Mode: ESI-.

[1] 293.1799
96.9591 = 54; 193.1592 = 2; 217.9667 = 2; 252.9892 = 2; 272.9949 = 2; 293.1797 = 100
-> C14H29O4S-; most likely C14H30O4S as [M-H]-. No structure assigned. RT = 1.9 min

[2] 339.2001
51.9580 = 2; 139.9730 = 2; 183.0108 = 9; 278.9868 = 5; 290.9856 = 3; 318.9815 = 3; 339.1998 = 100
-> C19H31O3S-; most likely C19H32O3S as [M-H]-. No structure assigned. RT = 1.9 min

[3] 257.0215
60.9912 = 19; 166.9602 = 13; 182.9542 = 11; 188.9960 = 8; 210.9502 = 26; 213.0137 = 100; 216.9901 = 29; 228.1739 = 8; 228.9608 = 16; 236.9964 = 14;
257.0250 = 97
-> Reads as nickel adduct ion (NiC6H16N2O3Cl-). RT = 2.1 min

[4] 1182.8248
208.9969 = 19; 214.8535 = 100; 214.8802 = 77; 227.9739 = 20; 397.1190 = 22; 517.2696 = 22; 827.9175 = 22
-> Ion formula probably C62H108N11O11-. This ion alone may not settle the call. Much of the strong signal is not assigned to this ion. RT = 2.1 min

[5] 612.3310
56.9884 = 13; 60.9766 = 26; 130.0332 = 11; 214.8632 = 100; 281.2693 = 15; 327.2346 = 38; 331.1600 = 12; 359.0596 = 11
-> Ion formula probably C31H51NO9P-. Much of the strong signal is not assigned to this ion. RT = 2.1 min

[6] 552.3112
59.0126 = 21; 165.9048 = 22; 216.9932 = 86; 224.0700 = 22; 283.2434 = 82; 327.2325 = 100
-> Ion formula C29H47NO7P-; adduct and structure open. Class: Glycerophospholipids. This scan alone may not settle the call. RT = 2.1 min.
Peaks: 327.2325 C15H36O5P- | 283.2434 C21H31- | 224.0700 C7H15NO5P-

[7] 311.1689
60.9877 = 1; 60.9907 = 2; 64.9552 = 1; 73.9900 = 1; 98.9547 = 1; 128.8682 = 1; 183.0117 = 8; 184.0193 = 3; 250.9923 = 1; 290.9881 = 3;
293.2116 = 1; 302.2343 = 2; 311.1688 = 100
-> C17H27O3S-; most likely C17H28O3S as [M-H]-. No structure assigned. RT = 2.2 min

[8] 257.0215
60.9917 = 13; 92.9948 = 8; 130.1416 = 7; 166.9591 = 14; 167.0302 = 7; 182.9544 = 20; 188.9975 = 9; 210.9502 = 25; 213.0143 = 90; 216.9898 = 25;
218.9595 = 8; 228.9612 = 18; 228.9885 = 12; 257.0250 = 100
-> Reads as nickel adduct ion (NiC6H16N2O3Cl-). RT = 2.3 min

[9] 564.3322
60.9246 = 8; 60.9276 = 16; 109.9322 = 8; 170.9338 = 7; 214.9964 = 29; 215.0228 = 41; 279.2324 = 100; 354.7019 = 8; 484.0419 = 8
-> Ion formula probably C27H51NO9P-. RT = 2.3 min

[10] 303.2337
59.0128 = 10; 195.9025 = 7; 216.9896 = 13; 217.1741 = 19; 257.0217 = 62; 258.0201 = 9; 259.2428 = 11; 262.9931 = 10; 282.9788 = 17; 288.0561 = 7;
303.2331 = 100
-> Ion formula C20H31O2-; adduct and structure open. The spectrum may be mixed. RT = 2.3 min

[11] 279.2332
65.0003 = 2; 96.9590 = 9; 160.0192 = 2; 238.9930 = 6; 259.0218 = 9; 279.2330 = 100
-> Ion formula probably C18H31O2-. May be an in-source fragment. RT = 2.4 min

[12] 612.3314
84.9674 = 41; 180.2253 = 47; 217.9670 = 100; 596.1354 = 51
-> Ion formula probably C31H51NO9P-. This scan alone may not settle the call. Much of the strong signal is not assigned to this ion. RT = 2.4 min

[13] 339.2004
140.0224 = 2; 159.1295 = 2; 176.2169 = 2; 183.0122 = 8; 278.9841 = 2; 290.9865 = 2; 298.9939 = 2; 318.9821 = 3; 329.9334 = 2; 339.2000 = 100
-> C19H31O3S-; most likely C19H32O3S as [M-H]-. No structure assigned. RT = 2.4 min

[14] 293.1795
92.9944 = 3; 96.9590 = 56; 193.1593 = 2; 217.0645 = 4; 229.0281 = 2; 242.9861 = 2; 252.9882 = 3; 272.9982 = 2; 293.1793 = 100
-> C14H29O4S-; most likely C14H30O4S as [M-H]-. No structure assigned. RT = 2.6 min

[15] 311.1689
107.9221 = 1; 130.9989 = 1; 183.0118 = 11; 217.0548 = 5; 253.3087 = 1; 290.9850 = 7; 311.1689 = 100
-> Ion formula C17H27O3S-; adduct and structure open. This scan alone may not settle the call. RT = 2.6 min

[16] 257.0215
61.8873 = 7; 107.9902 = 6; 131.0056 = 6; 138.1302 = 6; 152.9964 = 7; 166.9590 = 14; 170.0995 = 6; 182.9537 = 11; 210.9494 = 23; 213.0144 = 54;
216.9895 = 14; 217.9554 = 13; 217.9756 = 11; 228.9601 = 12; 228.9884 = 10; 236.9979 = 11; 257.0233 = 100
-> Reads as nickel adduct ion (NiC6H16N2O3Cl-). RT = 2.6 min

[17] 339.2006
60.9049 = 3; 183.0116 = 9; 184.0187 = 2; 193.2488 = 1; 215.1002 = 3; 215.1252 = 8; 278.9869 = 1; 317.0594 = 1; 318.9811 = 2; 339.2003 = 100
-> Ion formula probably C19H31O3S-. This scan alone may not settle the call. RT = 2.7 min

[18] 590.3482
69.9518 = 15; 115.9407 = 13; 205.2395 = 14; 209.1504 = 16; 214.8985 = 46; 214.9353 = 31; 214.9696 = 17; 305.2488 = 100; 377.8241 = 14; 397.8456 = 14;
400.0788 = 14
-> Ion formula probably C29H53NO9P-. This scan alone may not settle the call. Much of the strong signal is not assigned to this ion. RT = 2.7 min

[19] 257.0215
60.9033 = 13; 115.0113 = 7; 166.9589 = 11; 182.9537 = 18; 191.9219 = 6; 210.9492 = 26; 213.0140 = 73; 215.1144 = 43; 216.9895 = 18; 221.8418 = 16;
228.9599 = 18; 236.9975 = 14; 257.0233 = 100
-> Reads as nickel adduct ion (NiC6H16N2O3Cl-). RT = 2.8 min

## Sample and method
Organism: Mus musculus
Instrument: Thermo Q Exactive HF-X Orbitrap
Study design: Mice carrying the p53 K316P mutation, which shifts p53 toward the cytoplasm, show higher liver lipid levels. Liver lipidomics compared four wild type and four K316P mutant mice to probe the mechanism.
This injection: method: reversed phase C18 lipidomics, positive/negative switching; genotype: wild type; material: liver; strain: C57BL/6J; extract: water/methanol/MTBE liquid-liquid partition
Dataset: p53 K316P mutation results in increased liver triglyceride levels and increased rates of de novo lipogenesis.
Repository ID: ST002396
